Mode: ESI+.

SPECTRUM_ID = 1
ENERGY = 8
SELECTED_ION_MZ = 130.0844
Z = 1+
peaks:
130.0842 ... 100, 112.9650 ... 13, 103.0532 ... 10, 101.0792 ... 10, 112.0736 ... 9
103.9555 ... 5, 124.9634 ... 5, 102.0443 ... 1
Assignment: Best ion formula, uncertain: C6H12NO2+. A better scan would help confirm this. Retention 121 s.

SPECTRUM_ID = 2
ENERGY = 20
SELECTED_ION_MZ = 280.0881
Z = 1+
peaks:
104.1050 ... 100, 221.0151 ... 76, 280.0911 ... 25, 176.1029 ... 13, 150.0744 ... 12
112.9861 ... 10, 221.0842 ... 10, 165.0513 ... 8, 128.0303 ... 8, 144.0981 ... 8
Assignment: Composition C8H20NNaO6P+; not identified further. A better scan would help confirm this. Much of the strong signal is not assigned to this ion. Retention 125 s.

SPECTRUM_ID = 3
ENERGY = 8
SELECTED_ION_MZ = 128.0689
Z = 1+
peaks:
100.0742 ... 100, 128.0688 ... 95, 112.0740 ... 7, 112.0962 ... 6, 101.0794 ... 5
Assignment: Best ion formula, uncertain: C6H10NO2+. This spectrum alone may not be enough to confirm it. Retention 126 s.
Peak assignments: m/z 128.0688 precursor | m/z 100.0742 C5H10NO+
Possible structures for C6H11NO3 [M+H-H2O]+ (probability): adipamic acid, NC(=O)CCCCC(=O)O 0.18 | not listed 0.82

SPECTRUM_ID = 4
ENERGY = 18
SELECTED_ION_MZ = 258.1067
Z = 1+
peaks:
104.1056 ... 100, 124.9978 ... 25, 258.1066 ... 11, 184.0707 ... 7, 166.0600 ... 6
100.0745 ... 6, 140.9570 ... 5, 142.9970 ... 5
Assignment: Composition C8H21NO6P+; not identified further. Likely class: Glycerophospholipids. A better scan would help confirm this. Retention 129 s.
Peak assignments: m/z 258.1066 precursor | m/z 184.0707 C5H15NO4P+ | m/z 140.9570 CH2O6P+ | m/z 104.1056 C5H14NO+ | m/z 100.0745 C5H10NO+

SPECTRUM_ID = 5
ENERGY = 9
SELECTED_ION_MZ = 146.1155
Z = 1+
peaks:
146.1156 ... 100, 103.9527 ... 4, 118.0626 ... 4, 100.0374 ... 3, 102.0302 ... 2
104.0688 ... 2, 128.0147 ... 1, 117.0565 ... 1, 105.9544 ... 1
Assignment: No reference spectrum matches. No confident formula. Losses from the precursor: C3H6 to 104.0688. By mass alone: 104.0688 C4H10NO2+. Retention 129 s.

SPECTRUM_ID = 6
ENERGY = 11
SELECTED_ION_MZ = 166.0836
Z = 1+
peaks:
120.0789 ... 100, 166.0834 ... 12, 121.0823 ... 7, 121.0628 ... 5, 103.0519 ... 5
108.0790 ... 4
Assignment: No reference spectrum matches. No confident formula. Losses from the precursor: CH2O2 to 120.0789. By mass alone: 120.0789 C8H10N+. Retention 129 s.

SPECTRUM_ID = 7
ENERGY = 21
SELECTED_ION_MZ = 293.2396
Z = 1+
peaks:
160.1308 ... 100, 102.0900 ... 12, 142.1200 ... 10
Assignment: Best ion formula, uncertain: C14H33N2O4+. A better scan would help confirm this. Much of the strong signal is not assigned to this ion. Retention 130 s.

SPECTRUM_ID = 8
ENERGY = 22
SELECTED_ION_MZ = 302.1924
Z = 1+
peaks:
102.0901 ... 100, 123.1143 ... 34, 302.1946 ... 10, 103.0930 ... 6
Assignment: Likely formula C15H27NO5 ([M+H]+, ion C15H28NO5+). A better scan would help confirm this. Retention 134 s.
Peak assignments: m/z 302.1946 precursor | m/z 102.0901 C5H12NO+
Possible structures for C15H27NO5 [M+H]+ (probability): CC1(C)CC(OC(=O)CCC(=O)O)CC(C)(C)N1CCO 0.39 | CCON1C(C)(C)CC(OC(=O)CCC(=O)O)CC1(C)C 0.08 | CC(O)N1C(C)(C)CC(OC(=O)CCC(=O)O)CC1(C)C 0.04 | not listed 0.49

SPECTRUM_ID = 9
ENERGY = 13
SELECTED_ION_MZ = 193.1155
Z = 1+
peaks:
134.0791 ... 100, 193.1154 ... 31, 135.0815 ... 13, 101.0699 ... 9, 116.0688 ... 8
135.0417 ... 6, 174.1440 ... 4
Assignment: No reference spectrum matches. No confident formula. By mass alone: 134.0791 C5H12NO3+, 116.0688 C5H10NO2+, 101.0699 C4H9N2O+. Retention 134 s.

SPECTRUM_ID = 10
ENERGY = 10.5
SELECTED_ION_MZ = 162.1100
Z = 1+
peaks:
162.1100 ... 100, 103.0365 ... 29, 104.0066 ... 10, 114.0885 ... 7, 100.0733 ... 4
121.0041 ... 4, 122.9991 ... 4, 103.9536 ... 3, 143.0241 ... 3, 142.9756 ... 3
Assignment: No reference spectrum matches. No confident formula. Losses from the precursor: C3H9N to 103.0365. Retention 134 s.

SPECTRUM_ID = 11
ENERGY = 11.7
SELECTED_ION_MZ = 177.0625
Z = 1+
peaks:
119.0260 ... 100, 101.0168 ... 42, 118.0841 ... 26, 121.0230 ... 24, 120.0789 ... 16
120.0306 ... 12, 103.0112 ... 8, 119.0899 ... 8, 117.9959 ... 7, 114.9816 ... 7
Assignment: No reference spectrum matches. No confident formula. Retention 135 s.

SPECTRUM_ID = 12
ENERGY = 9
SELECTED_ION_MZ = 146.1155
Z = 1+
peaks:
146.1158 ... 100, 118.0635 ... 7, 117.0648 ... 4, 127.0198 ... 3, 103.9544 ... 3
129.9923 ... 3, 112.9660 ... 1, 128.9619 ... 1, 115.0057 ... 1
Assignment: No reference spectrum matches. No confident formula. Retention 139 s.

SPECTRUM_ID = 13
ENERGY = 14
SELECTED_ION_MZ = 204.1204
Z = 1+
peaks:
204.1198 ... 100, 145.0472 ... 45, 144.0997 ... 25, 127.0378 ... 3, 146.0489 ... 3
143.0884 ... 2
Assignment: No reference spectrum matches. No confident formula. Losses from the precursor: C3H9N to 145.0472, C2H4O2 to 144.0997. Retention 143 s.

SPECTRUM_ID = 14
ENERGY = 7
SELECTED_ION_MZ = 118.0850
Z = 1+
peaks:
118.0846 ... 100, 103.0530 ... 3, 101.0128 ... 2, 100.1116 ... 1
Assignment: Best ion formula, uncertain: C5H12NO2+. Retention 143 s.

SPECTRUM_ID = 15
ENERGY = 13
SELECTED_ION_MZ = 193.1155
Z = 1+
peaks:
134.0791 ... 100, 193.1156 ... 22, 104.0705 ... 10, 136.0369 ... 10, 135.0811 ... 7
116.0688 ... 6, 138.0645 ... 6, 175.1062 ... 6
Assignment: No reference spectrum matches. No confident formula. By mass alone: 134.0791 C5H12NO3+, 116.0688 C5H10NO2+. Retention 144 s.

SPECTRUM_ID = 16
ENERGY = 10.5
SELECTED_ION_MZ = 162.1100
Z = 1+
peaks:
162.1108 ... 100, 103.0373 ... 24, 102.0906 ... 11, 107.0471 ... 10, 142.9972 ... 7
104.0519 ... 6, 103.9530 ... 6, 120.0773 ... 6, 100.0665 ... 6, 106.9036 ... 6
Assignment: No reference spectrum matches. No confident formula. Losses from the precursor: C3H9N to 103.0373. By mass alone: 103.0373 C4H7O3+. Retention 145 s.

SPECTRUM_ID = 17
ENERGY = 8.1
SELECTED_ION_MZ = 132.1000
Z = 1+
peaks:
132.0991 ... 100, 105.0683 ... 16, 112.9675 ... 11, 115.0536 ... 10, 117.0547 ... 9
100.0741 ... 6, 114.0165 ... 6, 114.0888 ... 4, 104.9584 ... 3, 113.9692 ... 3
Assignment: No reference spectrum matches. No confident formula. Losses from the precursor: H2O to 114.0888, CH4O to 100.0741. Retention 148 s.

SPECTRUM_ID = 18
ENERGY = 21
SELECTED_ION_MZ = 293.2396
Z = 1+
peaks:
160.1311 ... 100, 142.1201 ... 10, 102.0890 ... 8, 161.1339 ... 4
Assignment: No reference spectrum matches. Candidate ion formulas, none certain: C14H33N2O4+ 0.11. Retention 152 s.

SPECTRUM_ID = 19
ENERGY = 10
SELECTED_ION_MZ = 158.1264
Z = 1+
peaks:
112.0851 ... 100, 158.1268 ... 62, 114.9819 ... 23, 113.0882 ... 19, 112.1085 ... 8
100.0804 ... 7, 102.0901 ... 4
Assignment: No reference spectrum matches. No confident formula. Losses from the precursor: C2H6O to 112.0851. By mass alone: 112.0851 C5H10N3+. Retention 152 s.

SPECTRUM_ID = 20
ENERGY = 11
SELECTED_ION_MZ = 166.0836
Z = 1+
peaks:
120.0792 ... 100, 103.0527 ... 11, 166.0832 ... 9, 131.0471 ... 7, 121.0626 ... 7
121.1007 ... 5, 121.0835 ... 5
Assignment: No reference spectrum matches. No confident formula. Losses from the precursor: CH2O2 to 120.0792. By mass alone: 120.0792 C8H10N+, 103.0527 C8H7+. Retention 152 s.

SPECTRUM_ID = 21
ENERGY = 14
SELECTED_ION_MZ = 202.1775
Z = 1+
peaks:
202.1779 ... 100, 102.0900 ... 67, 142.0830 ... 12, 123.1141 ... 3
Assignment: [M+H]+ of C11H23NO2; best candidate, uncertain: 4-Hydroxy-1-(2-hydroxyethyl)-2,2,6,6-tetramethylpiperidine, CC1(C)CC(O)CC(C)(C)N1CCO. A better scan would help confirm this. Retention 156 s.
Peak assignments: m/z 202.1779 precursor | m/z 102.0900 C5H12NO+
Possible structures for C11H23NO2 [M+H]+ (probability): 4-Hydroxy-1-(2-hydroxyethyl)-2,2,6,6-tetramethylpiperidine, CC1(C)CC(O)CC(C)(C)N1CCO 0.57 | 1-(2-hydroxyethyl)-2,2,5,6-tetramethylpiperidin-4-ol, CC1C(O)CC(C)(C)N(CCO)C1C 0.04 | 1-hydroxy-2,2,6-trimethyl-6-propylpiperidin-4-ol, CCCC1(C)CC(O)CC(C)(C)N1O 0.03 | not listed 0.36

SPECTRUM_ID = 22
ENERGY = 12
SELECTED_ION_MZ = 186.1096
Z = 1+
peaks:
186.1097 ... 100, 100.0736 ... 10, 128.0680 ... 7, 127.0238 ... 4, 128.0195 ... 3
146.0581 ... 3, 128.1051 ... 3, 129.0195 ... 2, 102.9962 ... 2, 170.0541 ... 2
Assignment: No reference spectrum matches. No confident formula. Retention 156 s.

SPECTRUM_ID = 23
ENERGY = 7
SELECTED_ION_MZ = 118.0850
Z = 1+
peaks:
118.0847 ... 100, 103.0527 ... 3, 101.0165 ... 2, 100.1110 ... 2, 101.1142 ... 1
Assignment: Best ion formula, uncertain: C5H12NO2+. Retention 156 s.

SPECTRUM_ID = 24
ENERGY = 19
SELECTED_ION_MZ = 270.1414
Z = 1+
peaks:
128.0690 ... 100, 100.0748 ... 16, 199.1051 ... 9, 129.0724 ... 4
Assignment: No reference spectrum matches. Candidate ion formulas, none certain: C12H20N3O4+ 0.41. Retention 157 s.

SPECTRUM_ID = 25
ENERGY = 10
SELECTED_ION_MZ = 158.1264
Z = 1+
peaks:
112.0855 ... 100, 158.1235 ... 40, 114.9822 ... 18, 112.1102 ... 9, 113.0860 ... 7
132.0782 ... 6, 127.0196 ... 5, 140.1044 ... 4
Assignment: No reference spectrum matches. No confident formula. Losses from the precursor: C2H6O to 112.0855. By mass alone: 112.1102 C7H14N+, 112.0855 C5H10N3+. Retention 159 s.

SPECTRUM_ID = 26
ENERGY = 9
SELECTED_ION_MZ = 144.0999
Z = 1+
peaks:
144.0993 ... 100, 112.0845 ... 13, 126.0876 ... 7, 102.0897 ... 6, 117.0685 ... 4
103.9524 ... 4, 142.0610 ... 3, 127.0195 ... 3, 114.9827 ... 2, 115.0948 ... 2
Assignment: Best ion formula, uncertain: C7H14NO2+. A better scan would help confirm this. Retention 160 s.

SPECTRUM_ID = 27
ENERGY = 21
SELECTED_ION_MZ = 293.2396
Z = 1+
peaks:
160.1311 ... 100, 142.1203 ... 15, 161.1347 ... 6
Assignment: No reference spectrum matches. Candidate ion formulas, none certain: C14H33N2O4+ 0.14. Retention 160 s.

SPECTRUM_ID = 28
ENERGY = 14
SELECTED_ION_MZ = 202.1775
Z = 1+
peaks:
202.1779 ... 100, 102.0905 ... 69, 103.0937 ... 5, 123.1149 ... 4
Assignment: [M+H]+ of C11H23NO2, probably 4-Hydroxy-1-(2-hydroxyethyl)-2,2,6,6-tetramethylpiperidine, CC1(C)CC(O)CC(C)(C)N1CCO. Likely class: Piperidines. Retention 164 s.
Peak assignments: m/z 202.1779 precursor | m/z 123.1149 C9H15+ | m/z 102.0905 C5H12NO+
Possible structures for C11H23NO2 [M+H]+ (probability): 4-Hydroxy-1-(2-hydroxyethyl)-2,2,6,6-tetramethylpiperidine, CC1(C)CC(O)CC(C)(C)N1CCO 0.71 | 1-(2-hydroxyethyl)-2,2,5,6-tetramethylpiperidin-4-ol, CC1C(O)CC(C)(C)N(CCO)C1C 0.03 | not listed 0.26

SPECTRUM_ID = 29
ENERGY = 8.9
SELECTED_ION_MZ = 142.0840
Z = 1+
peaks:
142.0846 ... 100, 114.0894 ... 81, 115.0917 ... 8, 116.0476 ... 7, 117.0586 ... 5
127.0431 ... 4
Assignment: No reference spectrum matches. No confident formula. Losses from the precursor: CO to 114.0894. Retention 164 s.

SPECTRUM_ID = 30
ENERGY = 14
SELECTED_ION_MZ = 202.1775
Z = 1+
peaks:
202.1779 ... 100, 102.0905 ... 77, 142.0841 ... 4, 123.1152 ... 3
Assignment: [M+H]+ of C11H23NO2, probably 4-Hydroxy-1-(2-hydroxyethyl)-2,2,6,6-tetramethylpiperidine, CC1(C)CC(O)CC(C)(C)N1CCO. Retention 171 s.
Peak assignments: m/z 202.1779 precursor | m/z 123.1152 C9H15+ | m/z 102.0905 C5H12NO+
Possible structures for C11H23NO2 [M+H]+ (probability): 4-Hydroxy-1-(2-hydroxyethyl)-2,2,6,6-tetramethylpiperidine, CC1(C)CC(O)CC(C)(C)N1CCO 0.71 | 1-(2-hydroxyethyl)-2,2,5,6-tetramethylpiperidin-4-ol, CC1C(O)CC(C)(C)N(CCO)C1C 0.03 | not listed 0.26

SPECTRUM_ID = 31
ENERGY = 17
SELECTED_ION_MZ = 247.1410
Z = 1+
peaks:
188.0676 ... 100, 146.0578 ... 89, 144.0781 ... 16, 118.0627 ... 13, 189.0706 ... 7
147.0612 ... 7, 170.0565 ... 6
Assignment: Composition C14H19N2O2+; not identified further. A better scan would help confirm this. Much of the strong signal is not assigned to this ion. Retention 171 s.

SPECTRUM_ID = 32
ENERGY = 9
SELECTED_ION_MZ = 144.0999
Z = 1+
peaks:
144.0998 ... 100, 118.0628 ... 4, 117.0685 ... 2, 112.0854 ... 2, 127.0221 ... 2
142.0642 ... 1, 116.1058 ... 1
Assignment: Composition C7H14NO2+; not identified further. A better scan would help confirm this. Retention 175 s.

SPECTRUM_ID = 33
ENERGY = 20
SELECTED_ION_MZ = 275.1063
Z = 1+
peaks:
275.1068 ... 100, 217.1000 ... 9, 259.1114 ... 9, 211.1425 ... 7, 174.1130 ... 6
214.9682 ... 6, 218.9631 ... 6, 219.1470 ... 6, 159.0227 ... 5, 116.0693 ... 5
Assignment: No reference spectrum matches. No confident formula. By mass alone: 116.0693 C5H10NO2+. Retention 176 s.

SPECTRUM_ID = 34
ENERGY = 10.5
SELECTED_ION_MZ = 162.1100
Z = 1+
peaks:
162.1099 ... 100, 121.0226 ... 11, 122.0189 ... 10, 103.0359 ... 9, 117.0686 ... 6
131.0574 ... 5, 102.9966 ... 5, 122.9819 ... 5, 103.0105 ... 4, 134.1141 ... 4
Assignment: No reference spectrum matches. No confident formula. Losses from the precursor: CO to 134.1141, C3H9N to 103.0359. Retention 178 s.

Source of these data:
Organism: Homo sapiens
Instrument: Agilent 6550 QTOF
Sample: method: RPLC positive mode; material: follicular fluid; fertility status: Control; sample source: Follicular fluid
Title: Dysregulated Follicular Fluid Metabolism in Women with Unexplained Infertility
